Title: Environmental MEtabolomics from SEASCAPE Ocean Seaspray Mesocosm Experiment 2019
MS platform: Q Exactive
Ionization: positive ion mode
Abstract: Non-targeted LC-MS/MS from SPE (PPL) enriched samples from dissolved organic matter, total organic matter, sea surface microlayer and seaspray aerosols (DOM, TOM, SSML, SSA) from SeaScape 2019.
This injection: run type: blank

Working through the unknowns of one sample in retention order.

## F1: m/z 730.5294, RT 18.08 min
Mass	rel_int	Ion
509.255	14
253.194	32	C19H25+
211.147	9	C16H19+
117.091	24	C6H13O2+
115.075	100	C6H11O2+
97.064	37	C6H9O+
87.080	7	C5H11O+
75.044	8	C3H7O2+
59.049	72	C3H7O+
57.033	10	C3H5O+
-> Likely formula C36H72O13 ([M+NH4]+, ion C36H76NO13+). Class: Organooxygen compounds.
Ranked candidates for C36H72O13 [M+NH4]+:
0.14 CC(O)COC(C)COC(C)COC(C)COC(C)COC(C)COC(C)COC(C)COC(C)COC(C)COC(C)COCC1CO1 (in silico)
0.86 other

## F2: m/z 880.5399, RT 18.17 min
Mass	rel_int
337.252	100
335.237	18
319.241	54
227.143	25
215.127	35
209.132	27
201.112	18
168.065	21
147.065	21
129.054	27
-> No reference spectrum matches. No formula scored well. Small ions: 168.065 C8H10NO3+, 147.065 C6H11O4+, 129.054 C6H9O3+.

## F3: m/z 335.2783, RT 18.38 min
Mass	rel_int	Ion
195.122	12	C8H19O5+ loss of C10H20
177.111	4
151.096	10	C6H15O4+ loss of C12H24O
133.086	47
130.086	3
107.070	13	C4H11O3+
89.059	100
85.101	19	C6H13+
71.085	13	C5H11+
57.069	6	C4H9+
-> Tentatively 2-[2-[2-(2-decoxyethoxy)ethoxy]ethoxy]ethanol, CCCCCCCCCCOCCOCCOCCOCCO or a related isomer (C18H38O5, [M+H]+).
Ranked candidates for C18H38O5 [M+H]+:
0.40 2-[2-[2-(2-decoxyethoxy)ethoxy]ethoxy]ethanol, CCCCCCCCCCOCCOCCOCCOCCO
0.60 other

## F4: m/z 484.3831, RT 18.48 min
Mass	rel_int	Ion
362.023	7
234.088	7
177.111	12	C8H17O4+
165.057	15
133.086	44	C6H13O3+
107.069	14	C4H11O3+
89.059	100	C4H9O2+
87.043	9	C4H7O2+
85.101	25	C6H13+
71.085	21	C5H11+
-> Tentatively CCCCCCCCCCOCCOCCOCCOCCOCCOCCOCCO or a related isomer (C24H50O8, [M+NH4]+). Class: Organooxygen compounds.
Ranked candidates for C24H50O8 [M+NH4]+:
0.38 CCCCCCCCCCOCCOCCOCCOCCOCCOCCOCCO
0.62 other

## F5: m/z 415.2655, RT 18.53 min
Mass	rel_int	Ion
415.266	100	C20H40NaO7+ precursor
358.264	2
357.261	11	C18H38NaO5+ loss of C2H2O2
147.065	1	C6H11O4+
129.054	1	C6H9O3+
-> [M+Na]+ of C20H40O7; probably 2-[2-[2-[2-(2-decoxyethoxy)ethoxy]ethoxy]ethoxy]acetic acid, CCCCCCCCCCOCCOCCOCCOCCOCC(=O)O or a near isomer.
Ranked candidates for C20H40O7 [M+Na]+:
0.79 2-[2-[2-[2-(2-decoxyethoxy)ethoxy]ethoxy]ethoxy]acetic acid, CCCCCCCCCCOCCOCCOCCOCCOCC(=O)O
0.21 other

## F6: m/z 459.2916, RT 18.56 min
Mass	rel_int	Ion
459.292	100	C22H44NaO8+ precursor
402.290	3
401.287	16	C20H42NaO6+ loss of C2H2O2
-> Likely formula C22H44O8 ([M+Na]+, ion C22H44NaO8+).
Ranked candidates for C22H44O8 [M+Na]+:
0.48 CCCCCCCCCCOCCOCCOCCOCCOCCOCC(=O)O
0.52 other

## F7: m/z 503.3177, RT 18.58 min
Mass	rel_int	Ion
446.316	23
445.313	100	C22H46NaO7+ loss of C2H2O2
56.036	7
55.925	26
-> Tentatively CCCCCCCCCCOCCOCCOCCOCCOCCOCCOCC(=O)O or a related isomer (C24H48O9, [M+Na]+). Another ion of the same compound would help confirm this.

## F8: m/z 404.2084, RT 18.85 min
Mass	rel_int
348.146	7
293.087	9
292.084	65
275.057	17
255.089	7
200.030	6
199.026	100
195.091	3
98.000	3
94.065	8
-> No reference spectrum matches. Candidate ion formulas, none certain: C22H31ClN3O2+ (83% of fragment height); C19H34NO6S+ (83% of fragment height). Small ions: 94.065 C6H8N+.

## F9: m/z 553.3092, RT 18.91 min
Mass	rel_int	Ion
553.309	38	C24H51NaO10P+ precursor
465.257	19	C20H43NaO8P+ loss of C4H8O2
409.195	91	C16H35NaO8P+ loss of C8H16O2
321.143	32	C12H27NaO6P+
265.080	100	C8H19NaO6P+
247.070	26	C8H17NaO5P+
191.008	18	C4H9NaO5P+
185.114	86	C8H18NaO3+
146.981	23	C2H5NaO4P+
89.059	11	C4H9O2+
-> Likely formula C24H51O10P ([M+Na]+, ion C24H51NaO10P+).
Ranked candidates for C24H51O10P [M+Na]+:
0.48 tris[2-(2-butoxyethoxy)ethyl] phosphate, CCCCOCCOCCOP(=O)(OCCOCCOCCCC)OCCOCCOCCCC
0.03 tris[1-(1-butoxyethoxy)ethyl] phosphate, CCCCOC(C)OC(C)OP(=O)(OC(C)OC(C)OCCCC)OC(C)OC(C)OCCCC
0.03 CC(C)COCCOCCOP(=O)(OCCOCCOCC(C)C)OCCOCCOCC(C)C (in silico)
0.46 other

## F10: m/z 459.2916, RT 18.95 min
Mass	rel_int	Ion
133.086	29	C6H13O3+
123.080	15	C8H11O+
89.059	100	C4H9O2+
-> Likely formula C22H44O8 ([M+Na]+, ion C22H44NaO8+). Another ion of the same compound would help confirm this.

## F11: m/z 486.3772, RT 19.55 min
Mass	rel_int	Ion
401.194	25
291.230	17
247.205	28	C17H27O+
165.090	49	C10H13O2+
147.079	16	C10H11O+
133.085	53
129.054	21	C6H9O3+
121.064	100	C8H9O+
89.059	77
71.085	20	C5H11+
-> Likely formula C27H48O6 ([M+NH4]+, ion C27H52NO6+).

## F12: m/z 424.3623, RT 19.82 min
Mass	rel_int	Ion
239.147	4	C10H23O6+ loss of C12H27N
177.112	6
151.095	4	C6H15O4+
133.085	59
107.070	8	C4H11O3+
89.059	100
85.101	24	C6H13+
73.064	4	C4H9O+
71.085	22	C5H11+
57.069	10	C4H9+
-> [M+NH4]+ of C22H46O6; probably Laureth-5, CCCCCCCCCCCCOCCOCCOCCOCCOCCO or a near isomer. Class: Organooxygen compounds.
Ranked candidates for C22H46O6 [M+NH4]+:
0.23 Laureth-5, CCCCCCCCCCCCOCCOCCOCCOCCOCCO
0.17 CCCCCCCCCCC(C)OCCOCCOCCOCCOCCO
0.09 CCCCCCCCCC(CC)OCCOCCOCCOCCOCCO
0.04 CCCCCCCC(CCCC)OCCOCCOCCOCCOCCO
0.47 other

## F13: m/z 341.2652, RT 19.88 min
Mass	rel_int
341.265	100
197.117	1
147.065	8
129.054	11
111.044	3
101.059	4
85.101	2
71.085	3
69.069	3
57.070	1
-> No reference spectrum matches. Candidate ion formulas, none certain: C18H38NaO4+ (95% of fragment height). Small ions: 129.054 C6H9O3+, 111.044 C6H7O2+, 101.059 C5H9O2+, 85.101 C6H13+, 71.085 C5H11+, 69.069 C5H9+, 57.070 C4H9+.

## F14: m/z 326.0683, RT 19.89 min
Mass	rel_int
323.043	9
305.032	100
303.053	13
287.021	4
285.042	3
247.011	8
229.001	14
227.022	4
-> Likely metal adduct ion.

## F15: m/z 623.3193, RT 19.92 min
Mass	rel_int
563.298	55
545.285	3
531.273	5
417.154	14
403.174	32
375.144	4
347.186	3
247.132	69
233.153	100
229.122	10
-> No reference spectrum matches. Candidate ion formulas, none certain: C36H47O9+ (90% of fragment height). The first would be C36H46O9 as [M+H]+. If C36H47O9+: assigned ions: 563.298 C34H43O7+, 531.273 C33H39O6+, 417.154 C22H25O8+, 403.174 C22H27O7+, 375.144 C20H23O7+, 247.132 C15H19O3+, 233.153 C15H21O2+, 229.122 C15H17O2+. Neutral losses: C2H4O2 to 563.298.

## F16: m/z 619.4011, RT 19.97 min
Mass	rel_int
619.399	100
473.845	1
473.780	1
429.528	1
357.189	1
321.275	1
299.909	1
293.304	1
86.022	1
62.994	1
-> The ion is C30H60NaO11+. Another ion of the same compound would help confirm this.

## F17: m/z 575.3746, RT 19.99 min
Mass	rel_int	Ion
575.375	100	C28H56NaO10+ precursor
549.316	1
233.153	11	C15H21O2+
-> Likely formula C28H56O10 ([M+Na]+, ion C28H56NaO10+). Another ion of the same compound would help confirm this.

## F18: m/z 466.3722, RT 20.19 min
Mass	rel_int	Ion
411.215	7
385.309	10
133.085	26
117.054	100	C5H9O3+
89.059	40
87.044	19	C4H7O2+
85.101	8	C6H13+
71.085	10	C5H11+
59.049	7	C3H7O+
57.070	6	C4H9+
-> Tentatively CCCCCCCCCCCCCOCCOCCOCCOCCOCC(=O)OC or a related isomer (C24H48O7, [M+NH4]+).
Ranked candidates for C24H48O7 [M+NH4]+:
0.55 CCCCCCCCCCCCCOCCOCCOCCOCCOCC(=O)OC
0.45 other

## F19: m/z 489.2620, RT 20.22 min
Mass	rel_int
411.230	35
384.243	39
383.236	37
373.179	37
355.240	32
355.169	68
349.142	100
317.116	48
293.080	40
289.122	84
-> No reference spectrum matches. Candidate ion formulas, none certain: C31H37O5+ (100% of fragment height); C23H41N2O7S+ (93% of fragment height). If C31H37O5+: main product ions: 411.230 C29H31O2+, 383.236 C28H31O+, 373.179 C25H25O3+, 355.240 C27H31+, 355.169 C25H23O2+, 349.142 C22H21O4+, 317.116 C21H17O3+, 293.080 C18H13O4+, 289.122 C20H17O2+.

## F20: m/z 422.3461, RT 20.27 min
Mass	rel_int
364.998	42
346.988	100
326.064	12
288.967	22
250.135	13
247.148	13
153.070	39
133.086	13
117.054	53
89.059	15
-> Likely formula C22H44O6 ([M+NH4]+, ion C22H48NO6+). Some main peaks are unassigned, so the spectrum may be mixed.

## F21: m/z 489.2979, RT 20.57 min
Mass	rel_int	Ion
489.299	100	C32H41O4+ precursor
433.236	22	C28H33O4+ loss of C4H8
405.242	9	C27H33O3+ loss of C5H8O
311.200	13	C21H27O2+ loss of C11H14O2
255.137	8	C17H19O2+
245.153	8	C16H21O2+
243.137	5	C16H19O2+
227.143	6	C16H19O+
191.106	10	C12H15O2+
188.083	8	C12H12O2+•
-> Ion formula probably C32H41O4+.

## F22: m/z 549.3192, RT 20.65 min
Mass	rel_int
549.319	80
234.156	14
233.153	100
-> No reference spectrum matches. Candidate ion formulas, none certain: C26H49N2O8S+ (94% of fragment height).

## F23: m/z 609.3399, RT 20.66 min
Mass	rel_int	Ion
549.320	35	C34H45O6+ loss of C2H4O2
493.259	3
490.443	4
437.831	3
403.174	28	C22H27O7+
247.205	3
233.153	100	C15H21O2+
169.025	4
124.999	8
89.059	5
-> Ion formula probably C36H49O8+. Another ion of the same compound would help confirm this.

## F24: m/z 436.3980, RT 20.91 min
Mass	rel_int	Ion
195.123	17	C8H19O5+
171.148	6
154.122	16	C9H16NO+
151.096	9	C6H15O4+
133.085	48
107.070	11	C4H11O3+
89.059	100
85.101	17	C6H13+
71.085	19	C5H11+
57.069	7	C4H9+
-> Tentatively 2-[2-[2-(2-hexadecoxyethoxy)ethoxy]ethoxy]ethanol, CCCCCCCCCCCCCCCCOCCOCCOCCOCCO or a related isomer (C24H50O5, [M+NH4]+).
Ranked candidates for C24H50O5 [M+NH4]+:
0.66 2-[2-[2-(2-hexadecoxyethoxy)ethoxy]ethoxy]ethanol, CCCCCCCCCCCCCCCCOCCOCCOCCOCCO
0.34 other

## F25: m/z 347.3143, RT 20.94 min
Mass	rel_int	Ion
151.096	11	C6H15O4+ loss of C14H28
133.085	13
130.085	2
107.070	10	C4H11O3+
89.059	100
85.101	21	C6H13+
71.085	25	C5H11+
57.070	14	C4H9+
-> Tentatively 2-[2-(2-tetradecoxyethoxy)ethoxy]ethanol, CCCCCCCCCCCCCCOCCOCCOCCO or a related isomer (C20H42O4, [M+H]+).
Ranked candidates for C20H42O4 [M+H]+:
0.44 2-[2-(2-tetradecoxyethoxy)ethoxy]ethanol, CCCCCCCCCCCCCCOCCOCCOCCO
0.56 other

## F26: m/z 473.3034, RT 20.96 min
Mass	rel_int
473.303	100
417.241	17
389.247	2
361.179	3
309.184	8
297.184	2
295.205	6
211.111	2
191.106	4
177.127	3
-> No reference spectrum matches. No formula scored well. Neutral losses: C4H8 to 417.241.

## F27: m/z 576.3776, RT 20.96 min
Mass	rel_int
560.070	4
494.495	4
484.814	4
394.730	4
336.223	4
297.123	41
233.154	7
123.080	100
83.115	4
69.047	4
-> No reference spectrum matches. Candidate ion formulas, none certain: C35H50N3O4+ (50% of fragment height). Small ions: 123.080 C8H11O+.

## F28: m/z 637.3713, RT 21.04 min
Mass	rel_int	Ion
577.352	10	C36H49O6+ loss of C2H4O2
549.319	23	C34H45O6+ loss of C4H8O2
535.303	20	C33H43O6+ loss of C5H10O2
393.086	8
389.158	26	C21H25O7+
357.133	9	C20H21O6+
347.149	21	C19H23O6+
345.167	14
337.023	12
233.153	100	C15H21O2+
-> Ion formula probably C38H53O8+.

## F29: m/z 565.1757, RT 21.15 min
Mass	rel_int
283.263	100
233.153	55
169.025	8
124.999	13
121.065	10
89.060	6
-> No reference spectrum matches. Candidate ion formulas, none certain: C20H35N2NaO13P+ (100% of fragment height). Small ions: 121.065 C8H9O+, 89.060 C4H9O2+.

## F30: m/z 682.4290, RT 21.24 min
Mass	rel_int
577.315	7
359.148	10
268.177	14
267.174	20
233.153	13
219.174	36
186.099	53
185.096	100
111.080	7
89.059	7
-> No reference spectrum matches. No formula scored well. Small ions: 111.080 C7H11O+, 89.059 C4H9O2+.

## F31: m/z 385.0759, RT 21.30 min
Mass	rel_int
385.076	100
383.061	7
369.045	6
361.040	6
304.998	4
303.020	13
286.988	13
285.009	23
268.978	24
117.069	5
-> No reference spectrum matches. No formula scored well. Small ions: 117.069 C9H9+.

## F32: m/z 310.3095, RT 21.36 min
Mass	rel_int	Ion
310.310	54	C20H40NO+ precursor
228.232	100	C14H30NO+ loss of C6H10
-> Likely formula C20H39NO ([M+H]+, ion C20H40NO+).
Ranked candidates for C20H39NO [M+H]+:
0.22 N-cyclohexyltetradecanamide, CCCCCCCCCCCCCC(=O)NC1CCCCC1
0.78 other

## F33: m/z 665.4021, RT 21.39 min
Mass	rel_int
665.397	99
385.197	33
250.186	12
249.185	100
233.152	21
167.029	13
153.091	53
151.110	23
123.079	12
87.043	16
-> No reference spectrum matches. No formula scored well. Small ions: 153.091 C9H13O2+.

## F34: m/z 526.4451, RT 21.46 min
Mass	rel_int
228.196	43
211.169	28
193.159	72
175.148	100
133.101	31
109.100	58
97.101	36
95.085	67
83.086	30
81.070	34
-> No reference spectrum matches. No formula scored well. Small ions: 133.101 C10H13+, 109.100 C8H13+, 97.101 C7H13+, 95.085 C7H11+, 83.086 C6H11+, 81.070 C6H9+.
